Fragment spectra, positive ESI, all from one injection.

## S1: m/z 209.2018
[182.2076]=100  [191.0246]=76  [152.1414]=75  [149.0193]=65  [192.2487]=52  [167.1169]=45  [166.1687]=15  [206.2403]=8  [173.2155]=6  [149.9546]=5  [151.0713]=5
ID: The ion is C13H25N2+. This scan alone may not settle the call. It comes off at 33.1 min.

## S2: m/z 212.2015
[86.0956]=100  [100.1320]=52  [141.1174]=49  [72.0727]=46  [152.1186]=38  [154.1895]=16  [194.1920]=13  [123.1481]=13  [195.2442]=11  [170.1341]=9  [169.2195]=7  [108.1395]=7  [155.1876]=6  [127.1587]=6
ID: Tentative composition C13H26NO+. It comes off at 33.1 min.

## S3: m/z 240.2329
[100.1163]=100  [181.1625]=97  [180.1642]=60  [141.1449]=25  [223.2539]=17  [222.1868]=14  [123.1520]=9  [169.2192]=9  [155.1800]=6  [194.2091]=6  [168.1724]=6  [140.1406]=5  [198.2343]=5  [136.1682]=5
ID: Tentative composition C15H30NO+. This scan alone may not settle the call. It comes off at 33.2 min.

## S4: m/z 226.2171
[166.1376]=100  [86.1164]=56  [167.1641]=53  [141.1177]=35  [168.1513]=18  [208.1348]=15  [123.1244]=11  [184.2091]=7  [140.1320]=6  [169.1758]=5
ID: Tentative composition C14H28NO+. This scan alone may not settle the call. It comes off at 33.2 min.

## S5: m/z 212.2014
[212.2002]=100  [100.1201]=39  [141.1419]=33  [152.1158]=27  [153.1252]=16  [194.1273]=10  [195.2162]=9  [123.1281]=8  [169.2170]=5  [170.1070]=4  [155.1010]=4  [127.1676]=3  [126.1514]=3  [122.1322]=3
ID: Tentative composition C13H26NO+. This scan alone may not settle the call. It comes off at 33.3 min.

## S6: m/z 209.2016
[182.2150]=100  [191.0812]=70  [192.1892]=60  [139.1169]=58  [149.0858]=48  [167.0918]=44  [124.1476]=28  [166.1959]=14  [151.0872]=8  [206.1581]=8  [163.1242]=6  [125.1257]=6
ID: Reads as siloxane background ion. This scan alone may not settle the call. Confidence 0.93. It comes off at 33.5 min.

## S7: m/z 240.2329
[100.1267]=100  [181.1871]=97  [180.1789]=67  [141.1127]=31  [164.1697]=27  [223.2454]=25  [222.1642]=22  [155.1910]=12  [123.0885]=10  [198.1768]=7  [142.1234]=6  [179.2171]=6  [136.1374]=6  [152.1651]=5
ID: Tentative composition C15H30NO+. This scan alone may not settle the call. It comes off at 33.5 min.

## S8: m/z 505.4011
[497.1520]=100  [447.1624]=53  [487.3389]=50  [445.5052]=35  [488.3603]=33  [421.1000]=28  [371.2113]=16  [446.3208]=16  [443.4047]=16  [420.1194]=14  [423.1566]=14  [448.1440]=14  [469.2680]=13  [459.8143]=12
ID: Tentative composition C30H53N2O4+. This scan alone may not settle the call. It comes off at 33.8 min.

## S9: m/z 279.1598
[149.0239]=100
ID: Likely formula C16H22O4 ([M+H]+, ion C16H23O4+). Confidence 0.86. It comes off at 33.8 min.
Candidates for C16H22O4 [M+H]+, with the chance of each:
- Dibutyl phthalate, CCCCOC(=O)c1ccccc1C(=O)OCCCC: 34%
- Diisobutyl phthalate, CC(C)COC(=O)c1ccccc1C(=O)OCC(C)C: 5%
- Octyl hydrogen phthalate, CCCCCCCCOC(=O)c1ccccc1C(=O)O: 4%
- something else: 57%

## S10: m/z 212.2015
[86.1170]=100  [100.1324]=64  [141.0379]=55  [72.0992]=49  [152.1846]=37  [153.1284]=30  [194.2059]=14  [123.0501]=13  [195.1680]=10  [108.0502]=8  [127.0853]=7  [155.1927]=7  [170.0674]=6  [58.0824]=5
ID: Precursor loses C3H9N to 153.1284. Tentative composition C13H26NO+. It comes off at 33.9 min.

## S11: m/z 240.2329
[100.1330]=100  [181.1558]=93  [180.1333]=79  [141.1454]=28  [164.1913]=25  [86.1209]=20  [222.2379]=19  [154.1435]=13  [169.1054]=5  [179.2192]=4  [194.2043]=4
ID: Tentative composition C15H30NO+. This scan alone may not settle the call. It comes off at 33.9 min.

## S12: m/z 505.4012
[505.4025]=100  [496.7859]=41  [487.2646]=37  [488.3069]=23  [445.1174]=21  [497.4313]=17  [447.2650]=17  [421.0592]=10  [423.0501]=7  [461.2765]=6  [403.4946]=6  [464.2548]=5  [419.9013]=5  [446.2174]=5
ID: Tentative composition C30H53N2O4+. This scan alone may not settle the call. It comes off at 34.0 min.

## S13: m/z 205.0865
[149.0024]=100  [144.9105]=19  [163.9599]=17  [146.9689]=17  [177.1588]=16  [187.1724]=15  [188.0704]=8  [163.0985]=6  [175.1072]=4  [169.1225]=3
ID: Tentative composition C12H13O3+. This scan alone may not settle the call. Much of the strong signal is not assigned to this ion. It comes off at 34.0 min.

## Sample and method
Sample origin: Homo sapiens
Instrument: LTQ Velos ETD
Preparation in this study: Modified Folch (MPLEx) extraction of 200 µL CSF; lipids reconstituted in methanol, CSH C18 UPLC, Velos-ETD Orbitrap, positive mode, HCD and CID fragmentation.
Material: cerebrospinal fluid
Clinical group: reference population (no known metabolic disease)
Method: lipidomics LC-MS/MS positive mode
Project: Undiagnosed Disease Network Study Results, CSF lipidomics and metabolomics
